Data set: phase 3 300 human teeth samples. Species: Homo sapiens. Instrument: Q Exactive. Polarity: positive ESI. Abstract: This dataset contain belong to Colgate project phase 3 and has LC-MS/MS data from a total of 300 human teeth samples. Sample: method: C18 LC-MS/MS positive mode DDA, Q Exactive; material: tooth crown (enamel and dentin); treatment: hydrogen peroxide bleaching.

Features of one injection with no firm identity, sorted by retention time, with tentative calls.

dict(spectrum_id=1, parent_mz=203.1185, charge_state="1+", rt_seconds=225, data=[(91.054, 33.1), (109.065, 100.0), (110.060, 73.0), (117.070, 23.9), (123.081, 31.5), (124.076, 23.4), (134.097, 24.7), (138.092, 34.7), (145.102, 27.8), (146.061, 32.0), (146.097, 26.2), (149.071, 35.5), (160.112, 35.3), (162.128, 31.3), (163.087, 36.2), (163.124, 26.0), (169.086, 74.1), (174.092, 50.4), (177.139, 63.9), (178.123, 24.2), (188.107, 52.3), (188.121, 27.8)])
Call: Ion C12H15N2O+, likely [M+H]+ of C12H14N2O; structure open. A better scan would help confirm this. (p = 0.77).
Assigned peaks: 91.054 = C7H7+; 109.065 = C7H9O+ loss of C5H6N2; 110.060 = C6H8NO+ loss of C6H7N; 117.070 = C9H9+ loss of C3H6N2O; 123.081 = C8H11O+ loss of C4H4N2; 124.076 = C7H10NO+ loss of C5H5N; 134.097 = C9H12N+ loss of C3H3NO; 138.092 = C8H12NO+ loss of C4H3N; 145.102 = C11H13+ loss of CH2N2O; 146.061 = C9H8NO+ loss of C3H7N; 146.097 = C10H12N+ loss of C2H3NO; 149.071 = C8H9N2O+ loss of C4H6; 160.112 = C11H14N+ loss of HNCO; 163.087 = C9H11N2O+ loss of C3H4; 174.092 = C11H12NO+ loss of CH3N

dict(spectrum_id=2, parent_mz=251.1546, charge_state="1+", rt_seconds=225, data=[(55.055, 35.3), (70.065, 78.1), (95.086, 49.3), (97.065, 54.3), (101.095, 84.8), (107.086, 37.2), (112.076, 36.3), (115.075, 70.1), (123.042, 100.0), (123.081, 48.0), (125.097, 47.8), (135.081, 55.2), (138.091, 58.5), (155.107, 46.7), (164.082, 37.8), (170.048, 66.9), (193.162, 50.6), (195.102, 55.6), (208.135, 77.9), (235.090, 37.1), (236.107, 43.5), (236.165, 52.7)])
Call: Ion formula probably C17H19N2+. A better scan would help confirm this. Some main peaks are unassigned, so the spectrum may be mixed.

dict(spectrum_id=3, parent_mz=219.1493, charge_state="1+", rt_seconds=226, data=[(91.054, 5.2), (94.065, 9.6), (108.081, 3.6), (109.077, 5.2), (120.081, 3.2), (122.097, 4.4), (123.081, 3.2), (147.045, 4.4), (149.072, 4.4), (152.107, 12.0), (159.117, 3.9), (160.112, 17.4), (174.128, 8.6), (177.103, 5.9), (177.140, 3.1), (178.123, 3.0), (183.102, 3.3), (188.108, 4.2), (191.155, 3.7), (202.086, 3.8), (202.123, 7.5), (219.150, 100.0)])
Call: Ion C13H19N2O+, likely [M+H]+ of C13H18N2O; structure open. (p = 0.81).
Assigned peaks: 91.054 = C7H7+; 94.065 = C6H8N+; 108.081 = C7H10N+; 109.077 = C6H9N2+; 120.081 = C8H10N+ loss of C5H9NO; 122.097 = C8H12N+ loss of C5H7NO; 123.081 = C8H11O+ loss of C5H8N2; 149.072 = C8H9N2O+ loss of C5H10; 152.107 = C9H14NO+ loss of C4H5N; 159.117 = C12H15+ loss of CH4N2O; 160.112 = C11H14N+ loss of C2H5NO; 174.128 = C12H16N+ loss of CH3NO; 177.103 = C10H13N2O+ loss of C3H6; 178.123 = C11H16NO+ loss of C2H3N; 188.108 = C12H14NO+ loss of CH5N; 191.155 = C12H19N2+ loss of CO; 202.123 = C13H16NO+ loss of NH3; 219.150 = precursor

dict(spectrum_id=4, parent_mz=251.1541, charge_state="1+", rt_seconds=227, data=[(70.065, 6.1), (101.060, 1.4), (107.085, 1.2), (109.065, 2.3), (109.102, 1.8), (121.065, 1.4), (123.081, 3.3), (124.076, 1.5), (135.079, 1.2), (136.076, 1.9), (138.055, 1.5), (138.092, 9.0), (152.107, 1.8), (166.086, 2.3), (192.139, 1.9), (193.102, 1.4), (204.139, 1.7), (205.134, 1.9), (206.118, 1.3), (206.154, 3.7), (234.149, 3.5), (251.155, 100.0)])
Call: Ion formula probably C17H19N2+. A better scan would help confirm this.

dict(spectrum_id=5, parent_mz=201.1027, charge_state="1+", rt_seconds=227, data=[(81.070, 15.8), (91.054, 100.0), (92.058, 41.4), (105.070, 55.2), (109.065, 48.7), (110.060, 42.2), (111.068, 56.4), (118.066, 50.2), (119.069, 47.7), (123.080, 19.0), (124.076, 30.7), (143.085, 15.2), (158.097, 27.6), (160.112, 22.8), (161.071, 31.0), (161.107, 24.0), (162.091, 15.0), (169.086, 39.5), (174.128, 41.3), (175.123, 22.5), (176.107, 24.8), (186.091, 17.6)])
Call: Ion C12H13N2O+, likely [M+H]+ of C12H12N2O; structure open. A better scan would help confirm this. (p = 0.83).
Structure candidates for C12H12N2O [M+H]+, most likely first: 0.34 4-benzylidene-2-ethyl-1H-imidazol-5-one, CCC1=NC(=Cc2ccccc2)C(=O)N1; 0.66 none of these
Assigned peaks: 81.070 = C6H9+; 91.054 = C7H7+; 105.070 = C8H9+ loss of C4H4N2O; 109.065 = C7H9O+ loss of C5H4N2; 110.060 = C6H8NO+ loss of C6H5N; 118.066 = C8H8N+ loss of C4H5NO; 123.080 = C8H11O+ loss of C4H2N2; 124.076 = C7H10NO+ loss of C5H3N; 143.085 = C11H11+ loss of CH2N2O; 158.097 = C11H12N+ loss of HNCO; 161.071 = C9H9N2O+ loss of C3H4; 162.091 = C10H12NO+ loss of C2HN

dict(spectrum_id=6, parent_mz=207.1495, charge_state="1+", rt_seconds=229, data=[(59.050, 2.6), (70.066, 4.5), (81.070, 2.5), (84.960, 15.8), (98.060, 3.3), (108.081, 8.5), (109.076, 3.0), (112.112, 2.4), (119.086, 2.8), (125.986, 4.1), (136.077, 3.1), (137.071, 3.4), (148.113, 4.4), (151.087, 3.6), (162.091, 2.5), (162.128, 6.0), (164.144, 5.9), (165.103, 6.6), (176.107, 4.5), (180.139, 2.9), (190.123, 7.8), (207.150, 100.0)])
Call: Ion C12H19N2O+, likely [M+H]+ of C12H18N2O; structure open. (p = 0.82).
Assigned peaks: 59.050 = C3H7O+; 70.066 = C4H8N+; 81.070 = C6H9+; 98.060 = C5H8NO+; 108.081 = C7H10N+ loss of C5H9NO; 109.076 = C6H9N2+ loss of C6H10O; 112.112 = C7H14N+ loss of C5H5NO; 119.086 = C9H11+ loss of C3H8N2O; 136.077 = C8H10NO+ loss of C4H9N; 137.071 = C7H9N2O+ loss of C5H10; 148.113 = C10H14N+ loss of C2H5NO; 151.087 = C8H11N2O+ loss of C4H8; 162.091 = C10H12NO+ loss of C2H7N; 162.128 = C11H16N+ loss of CH3NO; 164.144 = C11H18N+ loss of HNCO; 165.103 = C9H13N2O+ loss of C3H6; 176.107 = C11H14NO+ loss of CH5N; 180.139 = C11H18NO+ loss of HCN; 190.123 = C12H16NO+ loss of NH3; 207.150 = precursor

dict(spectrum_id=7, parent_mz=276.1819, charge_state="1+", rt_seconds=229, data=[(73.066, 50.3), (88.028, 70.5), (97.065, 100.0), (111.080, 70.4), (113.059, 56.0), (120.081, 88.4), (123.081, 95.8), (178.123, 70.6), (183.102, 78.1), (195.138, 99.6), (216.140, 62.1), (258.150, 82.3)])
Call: Ion formula probably C13H26NO5+. A better scan would help confirm this. (p = 0.82).
Assigned peaks: 73.066 = C4H9O+; 97.065 = C6H9O+; 111.080 = C7H11O+; 113.059 = C6H9O2+; 123.081 = C8H11O+; 178.123 = C11H16NO+ loss of C2H10O4; 183.102 = C10H15O3+ loss of C3H11NO2; 195.138 = C12H19O2+ loss of CH7NO3

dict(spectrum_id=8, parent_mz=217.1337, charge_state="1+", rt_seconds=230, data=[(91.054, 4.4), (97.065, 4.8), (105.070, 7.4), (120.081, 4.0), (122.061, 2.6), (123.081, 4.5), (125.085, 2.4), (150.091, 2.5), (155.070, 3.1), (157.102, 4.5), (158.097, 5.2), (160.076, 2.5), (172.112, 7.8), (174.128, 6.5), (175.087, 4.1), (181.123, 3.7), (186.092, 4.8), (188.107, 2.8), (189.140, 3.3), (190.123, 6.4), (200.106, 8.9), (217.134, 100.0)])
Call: Ion formula probably C13H17N2O+. (p = 0.66).
Assigned peaks: 91.054 = C7H7+; 97.065 = C6H9O+; 105.070 = C8H9+; 120.081 = C8H10N+ loss of C5H7NO; 122.061 = C7H8NO+ loss of C6H9N; 123.081 = C8H11O+ loss of C5H6N2; 150.091 = C9H12NO+ loss of C4H5N; 157.102 = C12H13+ loss of CH4N2O; 158.097 = C11H12N+ loss of C2H5NO; 160.076 = C10H10NO+ loss of C3H7N; 172.112 = C12H14N+ loss of CH3NO; 174.128 = C12H16N+ loss of HNCO; 175.087 = C10H11N2O+ loss of C3H6; 186.092 = C12H12NO+ loss of CH5N; 188.107 = C12H14NO+ loss of CH3N; 189.140 = C12H17N2+ loss of CO; 190.123 = C12H16NO+ loss of HCN; 217.134 = precursor
